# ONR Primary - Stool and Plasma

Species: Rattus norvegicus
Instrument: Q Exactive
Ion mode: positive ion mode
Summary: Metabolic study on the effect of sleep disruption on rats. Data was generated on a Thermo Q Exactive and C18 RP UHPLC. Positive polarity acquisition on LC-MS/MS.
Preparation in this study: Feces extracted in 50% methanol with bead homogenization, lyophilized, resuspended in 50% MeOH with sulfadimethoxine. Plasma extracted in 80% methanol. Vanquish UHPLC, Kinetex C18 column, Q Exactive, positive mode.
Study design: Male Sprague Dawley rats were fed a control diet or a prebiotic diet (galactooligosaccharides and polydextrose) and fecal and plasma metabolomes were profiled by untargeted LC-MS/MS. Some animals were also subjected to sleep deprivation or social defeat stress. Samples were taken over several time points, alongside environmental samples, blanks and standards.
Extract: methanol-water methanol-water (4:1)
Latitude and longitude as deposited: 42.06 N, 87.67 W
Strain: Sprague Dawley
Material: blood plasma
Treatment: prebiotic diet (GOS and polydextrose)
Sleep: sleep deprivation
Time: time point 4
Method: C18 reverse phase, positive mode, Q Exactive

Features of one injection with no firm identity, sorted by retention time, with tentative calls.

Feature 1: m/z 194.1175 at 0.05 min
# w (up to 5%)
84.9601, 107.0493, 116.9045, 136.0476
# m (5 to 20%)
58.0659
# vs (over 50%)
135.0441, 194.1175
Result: Tentatively (4-carboxyphenyl)methyl-trimethylazanium, C[N+](C)(C)Cc1ccc(C(=O)O)cc1 (C11H16NO2, [M]+).
Ranked candidates for C11H16NO2 [M]+: (4-carboxyphenyl)methyl-trimethylazanium, C[N+](C)(C)Cc1ccc(C(=O)O)cc1, p=0.58 | (3-carboxyphenyl)methyl-trimethylazanium, C[N+](C)(C)Cc1cccc(C(=O)O)c1, p=0.06 | other, p=0.36
Peak assignments: 58.0659 C3H8N+ | 107.0493 C7H7O+ | 135.0441 C8H7O2+ | 194.1175 precursor

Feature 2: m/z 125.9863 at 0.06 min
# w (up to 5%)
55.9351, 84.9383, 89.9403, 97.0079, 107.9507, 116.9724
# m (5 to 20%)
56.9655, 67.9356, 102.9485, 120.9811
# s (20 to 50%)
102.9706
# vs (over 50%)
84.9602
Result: Reads as calcium adduct ion (CaC3H4NO2+).

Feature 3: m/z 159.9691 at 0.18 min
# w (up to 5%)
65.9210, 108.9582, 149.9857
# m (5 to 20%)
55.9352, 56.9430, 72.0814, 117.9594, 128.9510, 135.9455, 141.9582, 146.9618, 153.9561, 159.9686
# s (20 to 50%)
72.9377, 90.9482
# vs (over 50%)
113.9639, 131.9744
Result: Reads as inorganic or metal-containing ion.

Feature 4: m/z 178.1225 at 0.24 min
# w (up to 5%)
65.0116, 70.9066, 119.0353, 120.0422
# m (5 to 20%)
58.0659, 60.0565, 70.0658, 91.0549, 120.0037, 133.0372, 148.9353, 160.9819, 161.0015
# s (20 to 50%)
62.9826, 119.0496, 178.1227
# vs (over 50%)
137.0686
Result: Tentative composition C11H16NO+.

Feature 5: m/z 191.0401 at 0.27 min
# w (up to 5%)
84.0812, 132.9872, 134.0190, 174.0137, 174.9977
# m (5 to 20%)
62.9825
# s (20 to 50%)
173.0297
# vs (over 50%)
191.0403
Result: Mass differences fit NH3 to 174.0137, H2O to 173.0297.

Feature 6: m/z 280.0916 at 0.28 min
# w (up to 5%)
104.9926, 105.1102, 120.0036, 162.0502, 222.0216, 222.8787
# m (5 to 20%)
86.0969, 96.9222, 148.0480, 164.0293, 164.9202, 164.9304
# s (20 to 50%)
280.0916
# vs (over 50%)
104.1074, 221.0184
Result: Likely Glycero-3-phosphocholine, C[N+](C)(C)CCOP(=O)([O-])OCC(O)CO (C8H20NO6P, [M+Na]+). Class: Glycerophospholipids.
Ranked candidates for C8H20NO6P [M+Na]+: Glycero-3-phosphocholine, C[N+](C)(C)CCOP(=O)([O-])OCC(O)CO, p=0.86 | beta-glycerylphosphocholine, C[N+](C)(C)CCOP(=O)([O-])OC(CO)CO, p=0.03 | other, p=0.11
Peak assignments: 86.0969 C5H12N+ | 104.1074 C5H14NO+ choline | 221.0184 C5H11NaO6P+ (*CCOP(=O)([O-])OCC(O)CO) | 280.0916 precursor

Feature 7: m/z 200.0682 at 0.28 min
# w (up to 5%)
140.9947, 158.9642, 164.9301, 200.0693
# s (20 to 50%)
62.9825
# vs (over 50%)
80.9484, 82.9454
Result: Composition C7H15KNO3+; not identified further. Another ion of the same compound would help confirm this. Some main peaks are unassigned, so the spectrum may be mixed.

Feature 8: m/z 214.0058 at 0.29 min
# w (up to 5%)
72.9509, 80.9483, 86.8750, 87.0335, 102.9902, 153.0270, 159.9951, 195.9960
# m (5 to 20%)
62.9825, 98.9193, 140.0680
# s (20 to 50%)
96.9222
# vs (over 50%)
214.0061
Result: Reads as inorganic or metal-containing ion.

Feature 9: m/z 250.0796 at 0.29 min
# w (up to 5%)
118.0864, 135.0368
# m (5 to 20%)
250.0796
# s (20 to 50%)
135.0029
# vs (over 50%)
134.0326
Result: Tentatively Deoxycytidine, N=c1ccn(C2CC(O)C(CO)O2)c(O)n1 or a related isomer (C9H13N3O4, [M+Na]+).
Ranked candidates for C9H13N3O4 [M+Na]+: Deoxycytidine, N=c1ccn(C2CC(O)C(CO)O2)c(O)n1, p=0.49 | other, p=0.51
Peak assignments: 134.0326 C4H5N3NaO+ | 250.0796 precursor

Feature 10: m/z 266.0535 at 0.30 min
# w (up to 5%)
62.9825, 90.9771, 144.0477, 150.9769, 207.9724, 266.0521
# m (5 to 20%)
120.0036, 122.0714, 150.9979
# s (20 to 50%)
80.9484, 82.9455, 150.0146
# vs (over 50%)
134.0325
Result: Ion C9H13KN3O4+, likely [M+K]+ of C9H13N3O4; structure open. A better scan would help confirm this.
Ranked candidates for C9H13N3O4 [M+K]+: Deoxycytidine, N=c1ccn(C2CC(O)C(CO)O2)c(O)n1, p=0.23 | other, p=0.77
Peak assignments: 122.0714 C6H8N3+ | 266.0521 precursor

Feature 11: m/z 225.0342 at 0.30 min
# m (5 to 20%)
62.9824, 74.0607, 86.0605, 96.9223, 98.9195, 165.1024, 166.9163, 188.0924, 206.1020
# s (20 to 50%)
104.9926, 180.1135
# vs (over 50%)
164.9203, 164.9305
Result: Reads as inorganic or metal-containing ion.

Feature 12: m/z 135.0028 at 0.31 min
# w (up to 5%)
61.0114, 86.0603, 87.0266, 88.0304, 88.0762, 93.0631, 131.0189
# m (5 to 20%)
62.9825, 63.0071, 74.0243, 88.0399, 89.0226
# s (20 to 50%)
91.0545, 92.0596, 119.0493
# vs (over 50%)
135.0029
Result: No annotation.

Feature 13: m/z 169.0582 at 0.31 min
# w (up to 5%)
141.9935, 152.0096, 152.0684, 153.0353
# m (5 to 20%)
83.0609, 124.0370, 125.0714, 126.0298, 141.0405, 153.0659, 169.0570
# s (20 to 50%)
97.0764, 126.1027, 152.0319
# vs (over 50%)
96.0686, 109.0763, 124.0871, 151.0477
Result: Composition C5H10N2NaO3+; not identified further. Class: Carboxylic acids and derivatives.
Peak assignments: 83.0609 C4H7N2+ | 124.0370 C4H7NNaO2+ | 151.0477 C5H8N2NaO2+ | 152.0319 C5H7NNaO3+ | 169.0570 precursor

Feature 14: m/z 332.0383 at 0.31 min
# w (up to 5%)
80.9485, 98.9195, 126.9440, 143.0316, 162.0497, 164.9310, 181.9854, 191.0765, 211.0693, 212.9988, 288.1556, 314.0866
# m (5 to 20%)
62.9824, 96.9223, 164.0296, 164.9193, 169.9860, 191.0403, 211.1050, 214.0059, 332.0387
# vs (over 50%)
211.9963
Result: Tentative formulas, best first: C9H19NO6PS2+ (57% of fragment height).

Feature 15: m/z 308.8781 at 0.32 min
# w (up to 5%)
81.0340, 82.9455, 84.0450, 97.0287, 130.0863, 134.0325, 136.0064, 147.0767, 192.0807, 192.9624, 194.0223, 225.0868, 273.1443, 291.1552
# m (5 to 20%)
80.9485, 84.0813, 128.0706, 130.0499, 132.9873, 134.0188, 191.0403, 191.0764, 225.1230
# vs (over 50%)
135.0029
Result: Low-mass fragments fit 84.0813 C5H10N+.

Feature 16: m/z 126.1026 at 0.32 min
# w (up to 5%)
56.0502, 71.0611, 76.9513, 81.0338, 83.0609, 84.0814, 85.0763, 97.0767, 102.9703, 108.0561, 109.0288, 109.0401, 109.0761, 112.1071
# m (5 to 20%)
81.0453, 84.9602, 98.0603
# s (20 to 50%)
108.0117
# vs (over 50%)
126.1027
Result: Ion C6H12N3+, likely [M+H]+ of C6H11N3; structure open.

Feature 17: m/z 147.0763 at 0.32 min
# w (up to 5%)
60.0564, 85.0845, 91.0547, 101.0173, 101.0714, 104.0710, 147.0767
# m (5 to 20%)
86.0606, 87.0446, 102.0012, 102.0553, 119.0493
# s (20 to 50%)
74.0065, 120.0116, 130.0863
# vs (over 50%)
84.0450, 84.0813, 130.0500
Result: Likely Glutamine, NC(=O)CCC(N)C(=O)O (C5H10N2O3, [M+H]+). Class: Carboxylic acids and derivatives.
Ranked candidates for C5H10N2O3 [M+H]+: Glutamine, NC(=O)CCC(N)C(=O)O, p=0.87 | other, p=0.13
Peak assignments: 84.0450 C4H6NO+ | 86.0606 C4H8NO+ | 87.0446 C4H7O2+ | 101.0714 C4H9N2O+ | 102.0553 C4H8NO2+ | 130.0500 C5H8NO3+ | 147.0767 precursor

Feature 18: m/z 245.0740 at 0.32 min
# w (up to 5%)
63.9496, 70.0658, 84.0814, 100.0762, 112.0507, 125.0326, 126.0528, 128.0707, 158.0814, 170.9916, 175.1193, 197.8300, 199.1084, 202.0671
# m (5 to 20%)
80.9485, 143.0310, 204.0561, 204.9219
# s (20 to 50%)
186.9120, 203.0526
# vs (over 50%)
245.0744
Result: Ion C7H14N2NaO6+, likely [M+Na]+ of C7H14N2O6; structure open.

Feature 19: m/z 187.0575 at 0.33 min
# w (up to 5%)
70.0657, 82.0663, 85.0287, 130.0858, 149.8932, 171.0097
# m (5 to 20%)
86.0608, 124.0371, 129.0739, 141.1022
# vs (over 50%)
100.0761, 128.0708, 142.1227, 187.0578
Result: Tentative composition C6H12NaO5+. Another ion of the same compound would help confirm this. Some main peaks are unassigned, so the spectrum may be mixed.
